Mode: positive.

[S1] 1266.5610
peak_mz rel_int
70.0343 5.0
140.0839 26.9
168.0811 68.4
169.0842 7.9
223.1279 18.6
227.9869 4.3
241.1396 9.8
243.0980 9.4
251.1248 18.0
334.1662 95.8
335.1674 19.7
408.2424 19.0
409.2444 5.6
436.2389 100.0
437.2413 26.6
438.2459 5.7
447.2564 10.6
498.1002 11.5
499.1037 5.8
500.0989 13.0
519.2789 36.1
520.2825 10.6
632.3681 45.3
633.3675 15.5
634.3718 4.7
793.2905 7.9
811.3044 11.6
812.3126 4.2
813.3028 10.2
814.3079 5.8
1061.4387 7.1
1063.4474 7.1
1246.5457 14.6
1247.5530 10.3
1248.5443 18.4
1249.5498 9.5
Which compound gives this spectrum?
Neutral losses: H2O to 1248.5443, HF to 1246.5457. RT = 4.5 min

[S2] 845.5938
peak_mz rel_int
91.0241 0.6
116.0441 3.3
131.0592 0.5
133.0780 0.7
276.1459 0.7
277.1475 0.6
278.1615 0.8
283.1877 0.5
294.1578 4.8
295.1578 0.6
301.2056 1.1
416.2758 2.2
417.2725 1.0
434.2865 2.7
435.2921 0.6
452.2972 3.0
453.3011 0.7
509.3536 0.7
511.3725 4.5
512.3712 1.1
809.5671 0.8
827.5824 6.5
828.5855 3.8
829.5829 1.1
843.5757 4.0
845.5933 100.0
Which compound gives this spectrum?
Neutral losses: H2O to 827.5824, 2 H2O to 809.5671. RT = 4.1 min

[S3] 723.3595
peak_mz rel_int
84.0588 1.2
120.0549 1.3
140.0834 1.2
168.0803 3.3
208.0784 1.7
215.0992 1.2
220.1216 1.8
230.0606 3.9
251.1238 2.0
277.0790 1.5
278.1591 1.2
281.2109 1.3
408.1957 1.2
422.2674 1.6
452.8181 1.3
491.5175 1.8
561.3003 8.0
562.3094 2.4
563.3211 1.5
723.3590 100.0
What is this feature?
Neutral losses: C6H10O5 to 561.3003. RT = 4.5 min

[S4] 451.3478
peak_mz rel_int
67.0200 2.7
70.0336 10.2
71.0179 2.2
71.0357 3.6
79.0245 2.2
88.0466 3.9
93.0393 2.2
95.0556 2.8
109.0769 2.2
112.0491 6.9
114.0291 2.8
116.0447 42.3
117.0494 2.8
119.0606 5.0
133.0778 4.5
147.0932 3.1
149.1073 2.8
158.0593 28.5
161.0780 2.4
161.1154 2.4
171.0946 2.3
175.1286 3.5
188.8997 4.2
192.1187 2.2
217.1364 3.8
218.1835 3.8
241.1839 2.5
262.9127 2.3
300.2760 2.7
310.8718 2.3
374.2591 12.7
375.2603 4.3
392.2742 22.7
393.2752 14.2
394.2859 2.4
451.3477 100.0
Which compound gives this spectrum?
Neutral losses: C3H9N to 392.2742. RT = 3.9 min

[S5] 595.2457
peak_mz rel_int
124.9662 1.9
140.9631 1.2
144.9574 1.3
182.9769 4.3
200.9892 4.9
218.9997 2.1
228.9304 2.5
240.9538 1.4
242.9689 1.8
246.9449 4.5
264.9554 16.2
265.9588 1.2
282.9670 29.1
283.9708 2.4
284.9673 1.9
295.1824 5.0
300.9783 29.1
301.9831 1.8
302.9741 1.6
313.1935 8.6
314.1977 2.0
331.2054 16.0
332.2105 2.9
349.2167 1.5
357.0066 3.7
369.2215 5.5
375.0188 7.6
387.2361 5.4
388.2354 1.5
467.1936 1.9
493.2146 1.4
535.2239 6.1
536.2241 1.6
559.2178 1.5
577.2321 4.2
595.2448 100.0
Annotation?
Neutral losses: H2O to 577.2321, C2H4O2 to 535.2239. RT = 4.9 min

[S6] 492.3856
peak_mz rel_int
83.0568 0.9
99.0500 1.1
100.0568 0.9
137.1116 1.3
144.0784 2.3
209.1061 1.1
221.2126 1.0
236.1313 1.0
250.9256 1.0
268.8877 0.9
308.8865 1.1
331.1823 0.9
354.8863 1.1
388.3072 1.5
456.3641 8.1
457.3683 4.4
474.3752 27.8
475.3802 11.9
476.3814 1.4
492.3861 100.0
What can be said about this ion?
Neutral losses: H2O to 474.3752, 2 H2O to 456.3641. RT = 3.1 min

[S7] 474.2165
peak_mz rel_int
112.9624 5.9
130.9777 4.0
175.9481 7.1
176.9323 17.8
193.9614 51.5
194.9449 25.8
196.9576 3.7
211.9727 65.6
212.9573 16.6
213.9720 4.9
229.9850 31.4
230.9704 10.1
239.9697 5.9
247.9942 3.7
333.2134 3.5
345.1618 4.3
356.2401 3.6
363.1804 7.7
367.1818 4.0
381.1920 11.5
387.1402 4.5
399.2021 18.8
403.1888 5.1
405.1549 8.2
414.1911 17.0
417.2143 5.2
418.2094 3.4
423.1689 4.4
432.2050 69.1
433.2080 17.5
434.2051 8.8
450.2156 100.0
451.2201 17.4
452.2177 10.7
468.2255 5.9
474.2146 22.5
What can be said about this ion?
Neutral losses: C2H2O to 432.2050, C2H4O2 to 414.1911. RT = 4.8 min

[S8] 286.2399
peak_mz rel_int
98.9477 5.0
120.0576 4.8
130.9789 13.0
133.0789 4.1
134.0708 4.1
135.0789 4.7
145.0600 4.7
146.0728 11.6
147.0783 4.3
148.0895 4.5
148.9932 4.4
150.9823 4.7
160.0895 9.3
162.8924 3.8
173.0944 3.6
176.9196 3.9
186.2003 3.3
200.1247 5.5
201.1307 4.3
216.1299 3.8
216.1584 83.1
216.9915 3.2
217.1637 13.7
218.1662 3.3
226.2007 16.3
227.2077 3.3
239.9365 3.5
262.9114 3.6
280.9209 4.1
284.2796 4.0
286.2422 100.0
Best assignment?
Tentative formulas, best first: C16H32NO3+, score 0.23. RT = 3.4 min

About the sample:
Species: Cyanobacteria
Mass spectrometer: maXis
Method: C18 reversed phase, ESI, maXis Q-TOF
Dataset: Cyanobacteria extracts and fractions - LC-MSMS
Repository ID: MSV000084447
